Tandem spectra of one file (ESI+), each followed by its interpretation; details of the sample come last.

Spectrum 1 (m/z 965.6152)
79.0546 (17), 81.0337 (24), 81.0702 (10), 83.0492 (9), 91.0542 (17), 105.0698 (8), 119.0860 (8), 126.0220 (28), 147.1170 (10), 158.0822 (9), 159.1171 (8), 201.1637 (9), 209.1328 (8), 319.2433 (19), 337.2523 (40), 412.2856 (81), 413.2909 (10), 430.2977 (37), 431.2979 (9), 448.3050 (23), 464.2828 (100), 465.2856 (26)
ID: By mass alone: 159.1171 C12H15+, 147.1170 C11H15+, 119.0860 C9H11+, 105.0698 C8H9+, 91.0542 C7H7+, 83.0492 C5H7O+, 81.0702 C6H9+, 81.0337 C5H5O+, 79.0546 C6H7+. Possible markers: 91.0542 (benzyl or tropylium). Retention 3.0 min.

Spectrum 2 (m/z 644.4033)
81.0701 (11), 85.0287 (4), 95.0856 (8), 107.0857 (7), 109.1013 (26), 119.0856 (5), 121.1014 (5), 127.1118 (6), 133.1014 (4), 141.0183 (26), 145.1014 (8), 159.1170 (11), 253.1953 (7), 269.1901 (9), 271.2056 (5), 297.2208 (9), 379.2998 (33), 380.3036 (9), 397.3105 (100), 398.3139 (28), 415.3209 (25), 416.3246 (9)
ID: Ion C33H58NO11+, likely [M+NH4]+ of C33H54O11; structure open. Retention 3.1 min.

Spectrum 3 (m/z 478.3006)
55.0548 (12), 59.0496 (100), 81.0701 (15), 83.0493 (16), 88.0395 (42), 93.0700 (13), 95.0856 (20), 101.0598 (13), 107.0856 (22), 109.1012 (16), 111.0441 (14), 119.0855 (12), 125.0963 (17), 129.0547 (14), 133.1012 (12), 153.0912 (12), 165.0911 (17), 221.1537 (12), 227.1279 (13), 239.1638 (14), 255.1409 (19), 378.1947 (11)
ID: Best ion formula, uncertain: C23H44NO9+. A better scan would help confirm this. (p = 0.86). Retention 3.1 min.
Peak formulas, by exact mass: 239.1638 C14H23O3+ | 227.1279 C12H19O4+ | 221.1537 C14H21O2+ | 165.0911 C10H13O2+ | 153.0912 C9H13O2+ | 133.1012 C10H13+ | 129.0547 C6H9O3+ | 125.0963 C8H13O+ | 119.0855 C9H11+ | 111.0441 C6H7O2+ | 109.1012 C8H13+ | 107.0856 C8H11+ | 101.0598 C5H9O2+ | 95.0856 C7H11+ | 93.0700 C7H9+ | 83.0493 C5H7O+ | 81.0701 C6H9+ | 59.0496 C3H7O+ | 55.0548 C4H7+

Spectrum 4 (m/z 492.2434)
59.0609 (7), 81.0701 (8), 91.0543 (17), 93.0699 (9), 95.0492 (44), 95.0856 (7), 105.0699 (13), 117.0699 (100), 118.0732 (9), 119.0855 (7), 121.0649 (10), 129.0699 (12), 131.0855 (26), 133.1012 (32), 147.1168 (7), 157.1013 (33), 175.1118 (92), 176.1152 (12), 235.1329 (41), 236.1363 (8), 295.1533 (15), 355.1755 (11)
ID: Ion C22H38NO11+, likely [M+NH4]+ of C22H34O11; structure open. (p = 0.88). Retention 3.1 min.
Peak formulas, by exact mass: 355.1755 C18H27O7+ | 295.1533 C16H23O5+ | 235.1329 C14H19O3+ | 175.1118 C12H15O+ | 157.1013 C12H13+ | 147.1168 C11H15+ | 133.1012 C10H13+ | 131.0855 C10H11+ | 129.0699 C10H9+ | 121.0649 C8H9O+ | 119.0855 C9H11+ | 117.0699 C9H9+ | 105.0699 C8H9+ | 95.0856 C7H11+ | 95.0492 C6H7O+ | 93.0699 C7H9+ | 91.0543 C7H7+ | 81.0701 C6H9+

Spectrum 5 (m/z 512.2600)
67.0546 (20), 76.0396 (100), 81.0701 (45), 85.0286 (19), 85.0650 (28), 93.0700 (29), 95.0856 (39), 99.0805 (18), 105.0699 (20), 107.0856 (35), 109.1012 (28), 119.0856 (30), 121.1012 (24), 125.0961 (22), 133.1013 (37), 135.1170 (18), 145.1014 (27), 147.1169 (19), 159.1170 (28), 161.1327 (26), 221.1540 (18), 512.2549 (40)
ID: Candidate ion formulas, none certain: C24H38N3O9+ 0.10. By mass alone: 161.1327 C12H17+, 159.1170 C12H15+, 147.1169 C11H15+, 145.1014 C11H13+, 135.1170 C10H15+, 133.1013 C10H13+, 121.1012 C9H13+, 119.0856 C9H11+, 109.1012 C8H13+, 107.0856 C8H11+, 105.0699 C8H9+, 95.0856 C7H11+, 93.0700 C7H9+, 85.0650 C5H9O+, 85.0286 C4H5O2+, 81.0701 C6H9+, 76.0396 C2H6NO2+, 67.0546 C5H7+. Retention 3.1 min.

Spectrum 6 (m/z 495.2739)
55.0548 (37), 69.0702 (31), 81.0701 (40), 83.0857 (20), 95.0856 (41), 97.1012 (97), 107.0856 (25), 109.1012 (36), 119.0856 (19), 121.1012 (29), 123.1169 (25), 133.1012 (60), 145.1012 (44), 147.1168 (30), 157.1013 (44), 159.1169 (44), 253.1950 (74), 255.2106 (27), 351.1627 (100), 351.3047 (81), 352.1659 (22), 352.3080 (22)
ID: By mass alone: 159.1169 C12H15+, 157.1013 C12H13+, 147.1168 C11H15+, 145.1012 C11H13+, 133.1012 C10H13+, 123.1169 C9H15+, 121.1012 C9H13+, 119.0856 C9H11+, 109.1012 C8H13+, 107.0856 C8H11+, 97.1012 C7H13+, 95.0856 C7H11+, 83.0857 C6H11+, 81.0701 C6H9+, 69.0702 C5H9+, 55.0548 C4H7+. Retention 3.1 min.

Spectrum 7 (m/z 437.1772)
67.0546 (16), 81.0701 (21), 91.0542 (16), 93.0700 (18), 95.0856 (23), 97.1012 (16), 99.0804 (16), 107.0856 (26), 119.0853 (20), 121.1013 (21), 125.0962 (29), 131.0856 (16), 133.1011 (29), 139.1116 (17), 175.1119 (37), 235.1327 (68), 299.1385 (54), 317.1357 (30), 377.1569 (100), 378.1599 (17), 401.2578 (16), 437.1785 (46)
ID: Ion C20H30NaO9+, likely [M+Na]+ of C20H30O9; structure open. Class: Carboxylic acids and derivatives. A better scan would help confirm this. (p = 0.86). Retention 3.1 min.
Peak formulas, by exact mass: 437.1785 C20H30NaO9+ (precursor) | 377.1569 C18H26NaO7+ (loss of C2H4O2) | 317.1357 C16H22NaO5+ | 235.1327 C14H19O3+ | 175.1119 C12H15O+ | 139.1116 C9H15O+ | 133.1011 C10H13+ | 131.0856 C10H11+ | 125.0962 C8H13O+ | 121.1013 C9H13+ | 119.0853 C9H11+ | 107.0856 C8H11+ | 99.0804 C6H11O+ | 97.1012 C7H13+ | 95.0856 C7H11+ | 93.0700 C7H9+ | 91.0542 C7H7+ | 81.0701 C6H9+ | 67.0546 C5H7+
Structure candidates for C20H30O9 [M+Na]+, most likely first: C=C(CCOC(C)=O)CC1CC(OC(C)=O)C(OC(C)=O)C(CCOC(C)=O)O1: 9% | CC(=O)OC(C)CC(CC(CC1CC2CC(CC(=O)O2)O1)OC(C)=O)OC(C)=O (in silico): 7% | CC(=O)OC(C)CC(CC(CC1CC(OC(C)=O)C=CO1)OC(C)=O)OC(C)=O (in silico): 4% | C=CC(CC(COC(C)=O)OC(C)=O)OC(C=C)CC(COC(C)=O)OC(C)=O: 3% | not listed: 77%

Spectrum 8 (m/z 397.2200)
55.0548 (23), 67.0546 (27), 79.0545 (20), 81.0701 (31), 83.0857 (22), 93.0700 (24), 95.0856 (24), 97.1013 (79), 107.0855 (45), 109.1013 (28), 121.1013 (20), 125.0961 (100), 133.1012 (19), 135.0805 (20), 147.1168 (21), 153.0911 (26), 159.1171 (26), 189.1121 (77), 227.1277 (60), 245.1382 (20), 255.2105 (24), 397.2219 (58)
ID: Candidate ion formulas, none certain: C21H33O7+ 0.29. By mass alone: 159.1171 C12H15+, 147.1168 C11H15+, 133.1012 C10H13+, 121.1013 C9H13+, 109.1013 C8H13+, 107.0855 C8H11+, 97.1013 C7H13+, 95.0856 C7H11+, 93.0700 C7H9+, 83.0857 C6H11+, 81.0701 C6H9+, 79.0545 C6H7+, 67.0546 C5H7+, 55.0548 C4H7+. Retention 3.1 min.

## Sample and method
Organism: Homo sapiens
Acquired on: Q Exactive
Sample: time: day 6; method: C18 reverse phase, positive ESI, Q Exactive; material: feces; extract: ethanol-water (9:1)
Keywords: SEED, untargeted metabolomics, fecal
Repository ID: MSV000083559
